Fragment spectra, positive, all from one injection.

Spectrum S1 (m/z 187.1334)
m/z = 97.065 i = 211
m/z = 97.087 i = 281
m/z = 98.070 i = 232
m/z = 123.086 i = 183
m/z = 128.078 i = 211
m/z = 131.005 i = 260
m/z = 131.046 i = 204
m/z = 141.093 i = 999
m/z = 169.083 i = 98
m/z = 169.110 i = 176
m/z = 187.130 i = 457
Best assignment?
Ion formula probably C10H19O3+. This scan alone may not settle the call. Eluted at 165 s.

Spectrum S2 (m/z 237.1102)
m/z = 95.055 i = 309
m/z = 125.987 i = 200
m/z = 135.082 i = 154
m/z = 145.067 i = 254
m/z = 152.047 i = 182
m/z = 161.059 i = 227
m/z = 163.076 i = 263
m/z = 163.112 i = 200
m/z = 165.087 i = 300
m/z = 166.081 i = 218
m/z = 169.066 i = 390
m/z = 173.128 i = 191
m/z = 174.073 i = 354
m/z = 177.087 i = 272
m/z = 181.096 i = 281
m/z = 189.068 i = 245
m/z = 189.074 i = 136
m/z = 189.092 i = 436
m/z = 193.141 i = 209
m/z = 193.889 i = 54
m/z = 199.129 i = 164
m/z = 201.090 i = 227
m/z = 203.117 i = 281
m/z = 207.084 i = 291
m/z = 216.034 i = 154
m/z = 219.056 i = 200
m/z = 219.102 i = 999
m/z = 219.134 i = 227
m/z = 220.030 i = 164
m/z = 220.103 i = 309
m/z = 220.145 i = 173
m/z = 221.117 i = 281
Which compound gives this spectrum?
Composition C13H17O4+; not identified further. This scan alone may not settle the call. Some main peaks are unassigned, so the spectrum may be mixed. Eluted at 168 s.

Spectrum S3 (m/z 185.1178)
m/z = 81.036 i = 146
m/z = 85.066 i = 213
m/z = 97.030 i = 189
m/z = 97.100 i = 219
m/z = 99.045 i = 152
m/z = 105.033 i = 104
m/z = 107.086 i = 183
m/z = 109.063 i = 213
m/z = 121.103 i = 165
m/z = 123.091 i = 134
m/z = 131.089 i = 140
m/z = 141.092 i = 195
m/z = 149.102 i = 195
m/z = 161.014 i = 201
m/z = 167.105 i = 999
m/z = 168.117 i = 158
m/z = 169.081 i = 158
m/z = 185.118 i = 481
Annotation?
Likely formula C10H16O3 ([M+H]+, ion C10H17O3+). Eluted at 184 s.
Fragment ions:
  m/z 85.066 C5H9O+
  m/z 97.030 C5H5O2+
  m/z 97.100 C7H13+
  m/z 99.045 C5H7O2+
  m/z 105.033 C7H5O+
  m/z 107.086 C8H11+
  m/z 121.103 C9H13+
  m/z 141.092 C8H13O2+
  m/z 167.105 C10H15O2+
  m/z 185.118 C10H17O3+ (precursor)

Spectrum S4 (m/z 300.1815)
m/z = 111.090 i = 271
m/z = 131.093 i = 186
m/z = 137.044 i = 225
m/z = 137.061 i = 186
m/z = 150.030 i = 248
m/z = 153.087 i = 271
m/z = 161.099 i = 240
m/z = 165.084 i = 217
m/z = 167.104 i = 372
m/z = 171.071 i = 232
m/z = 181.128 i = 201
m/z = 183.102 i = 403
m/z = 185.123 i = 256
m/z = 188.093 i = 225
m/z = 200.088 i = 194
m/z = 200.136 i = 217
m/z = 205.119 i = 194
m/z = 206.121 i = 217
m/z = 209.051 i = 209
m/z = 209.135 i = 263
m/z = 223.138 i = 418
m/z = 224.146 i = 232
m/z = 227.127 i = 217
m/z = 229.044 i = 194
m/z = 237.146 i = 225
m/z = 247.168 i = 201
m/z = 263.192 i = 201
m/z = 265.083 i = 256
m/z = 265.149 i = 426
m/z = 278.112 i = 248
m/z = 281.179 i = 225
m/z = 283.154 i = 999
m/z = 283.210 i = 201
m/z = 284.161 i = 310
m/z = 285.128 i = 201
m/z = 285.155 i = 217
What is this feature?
Ion formula probably C15H26NO5+. This scan alone may not settle the call. Some main peaks are unassigned, so the spectrum may be mixed. Eluted at 204 s.

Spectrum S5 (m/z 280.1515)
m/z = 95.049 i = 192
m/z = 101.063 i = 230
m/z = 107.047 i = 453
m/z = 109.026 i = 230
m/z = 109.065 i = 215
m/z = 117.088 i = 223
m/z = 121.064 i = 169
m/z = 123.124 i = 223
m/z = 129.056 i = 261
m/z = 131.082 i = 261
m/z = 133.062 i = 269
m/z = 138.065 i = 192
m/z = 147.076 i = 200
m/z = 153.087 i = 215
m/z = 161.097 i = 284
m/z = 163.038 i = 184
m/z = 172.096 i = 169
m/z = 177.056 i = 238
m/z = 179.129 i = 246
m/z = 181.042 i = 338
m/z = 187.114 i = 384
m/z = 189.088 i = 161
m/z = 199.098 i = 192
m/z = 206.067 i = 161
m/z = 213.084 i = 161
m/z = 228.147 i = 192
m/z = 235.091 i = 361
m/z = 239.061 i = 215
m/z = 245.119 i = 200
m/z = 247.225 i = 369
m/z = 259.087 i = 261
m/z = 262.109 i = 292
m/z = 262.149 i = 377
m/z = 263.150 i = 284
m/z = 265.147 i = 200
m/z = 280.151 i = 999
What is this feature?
Ion formula probably C13H23NNaO4+. Another ion of the same compound would help confirm this. Eluted at 209 s.

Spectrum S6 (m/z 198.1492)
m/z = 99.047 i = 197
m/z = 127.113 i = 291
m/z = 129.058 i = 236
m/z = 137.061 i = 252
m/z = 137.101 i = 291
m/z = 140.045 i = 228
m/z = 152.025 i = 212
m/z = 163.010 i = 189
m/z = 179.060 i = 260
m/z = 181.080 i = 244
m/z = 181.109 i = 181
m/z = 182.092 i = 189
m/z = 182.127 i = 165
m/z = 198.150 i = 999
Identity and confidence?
Ion formula probably C11H20NO2+. This scan alone may not settle the call. Some main peaks are unassigned, so the spectrum may be mixed. Eluted at 222 s.

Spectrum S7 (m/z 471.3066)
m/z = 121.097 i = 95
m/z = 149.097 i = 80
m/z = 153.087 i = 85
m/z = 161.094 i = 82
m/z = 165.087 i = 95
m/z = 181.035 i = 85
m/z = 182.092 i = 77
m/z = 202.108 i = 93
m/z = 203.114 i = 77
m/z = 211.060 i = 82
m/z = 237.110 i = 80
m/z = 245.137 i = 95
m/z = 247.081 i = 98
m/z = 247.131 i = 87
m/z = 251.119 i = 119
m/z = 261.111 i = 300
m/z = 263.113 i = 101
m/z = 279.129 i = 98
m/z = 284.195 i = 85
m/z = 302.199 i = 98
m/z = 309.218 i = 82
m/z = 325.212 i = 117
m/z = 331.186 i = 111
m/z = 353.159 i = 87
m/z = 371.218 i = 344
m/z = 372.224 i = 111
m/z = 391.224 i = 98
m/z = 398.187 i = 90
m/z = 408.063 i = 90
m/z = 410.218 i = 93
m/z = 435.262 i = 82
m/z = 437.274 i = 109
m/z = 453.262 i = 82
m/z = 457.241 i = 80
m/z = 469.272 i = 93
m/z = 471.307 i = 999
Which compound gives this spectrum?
Ranked ion formulas (unconfirmed): C24H43N2O7+ (82% of fragment height). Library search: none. Eluted at 240 s.

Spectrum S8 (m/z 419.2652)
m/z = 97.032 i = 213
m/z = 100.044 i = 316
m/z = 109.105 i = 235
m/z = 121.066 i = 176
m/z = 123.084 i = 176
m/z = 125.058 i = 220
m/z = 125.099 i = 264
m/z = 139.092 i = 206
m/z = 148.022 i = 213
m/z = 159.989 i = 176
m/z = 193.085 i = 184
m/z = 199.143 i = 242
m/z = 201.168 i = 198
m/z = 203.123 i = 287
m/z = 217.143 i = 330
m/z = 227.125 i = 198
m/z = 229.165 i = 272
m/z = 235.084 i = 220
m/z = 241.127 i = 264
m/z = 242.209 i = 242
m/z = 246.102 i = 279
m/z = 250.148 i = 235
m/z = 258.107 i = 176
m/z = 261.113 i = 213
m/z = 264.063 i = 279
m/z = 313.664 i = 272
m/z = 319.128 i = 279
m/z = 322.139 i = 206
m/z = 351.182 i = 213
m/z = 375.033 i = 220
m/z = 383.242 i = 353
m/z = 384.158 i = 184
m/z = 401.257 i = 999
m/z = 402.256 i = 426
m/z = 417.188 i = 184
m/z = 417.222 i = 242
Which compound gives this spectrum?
Precursor loses H2O to 401.257, 2 H2O to 383.242. No confident formula. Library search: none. Eluted at 266 s.

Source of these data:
Acquired on: maXis
Run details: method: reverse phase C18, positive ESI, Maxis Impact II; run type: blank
Title: Lululemon clothes study
Tags: clothes, beauty
Repository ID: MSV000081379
